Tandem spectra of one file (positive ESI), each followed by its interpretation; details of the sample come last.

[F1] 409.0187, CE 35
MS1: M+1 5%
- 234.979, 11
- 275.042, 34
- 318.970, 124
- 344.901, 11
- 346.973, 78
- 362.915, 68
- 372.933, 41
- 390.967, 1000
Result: Likely inorganic or metal-containing ion. This scan alone may not settle the call. Confidence 0.78. Eluted at 558 s.

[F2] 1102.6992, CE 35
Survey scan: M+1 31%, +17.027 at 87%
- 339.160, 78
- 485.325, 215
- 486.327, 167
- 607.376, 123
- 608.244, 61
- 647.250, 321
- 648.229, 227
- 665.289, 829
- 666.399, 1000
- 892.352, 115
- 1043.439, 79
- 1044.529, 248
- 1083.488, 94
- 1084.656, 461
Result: [M+H]+ of C60H92N8O11; a weak lead is Aureobasidin A, CCC(C)C1NC(=O)C2CCCN2C(=O)C(Cc2ccccc2)N(C)C(=O)C(Cc2ccccc2)NC(=O)C(C(C)C)N(C)C(=O)C(C(C)CC)OC(=O)C(C(C)(C)O)N(C)C(=O)C(CC(C)C)NC(=O)C(C(C)C)N(C)C1=O or something close to it. The selected precursor is its M+1 isotope peak. Confidence 0.52. Eluted at 558 s.

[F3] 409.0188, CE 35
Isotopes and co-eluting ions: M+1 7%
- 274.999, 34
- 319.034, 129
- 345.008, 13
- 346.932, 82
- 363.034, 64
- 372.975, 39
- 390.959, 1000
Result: Likely inorganic or metal-containing ion. This scan alone may not settle the call. Confidence 0.78. Eluted at 560 s.

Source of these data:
Source given for the study: Brassica oleracea var. capitata
Mass spectrometer: LTQ-FT (Thermo Fisher Scientific)
Run details: organism: Brassica oleracea var. capitata; cultivar: Kinkei201gou; tissue: leaf
Study: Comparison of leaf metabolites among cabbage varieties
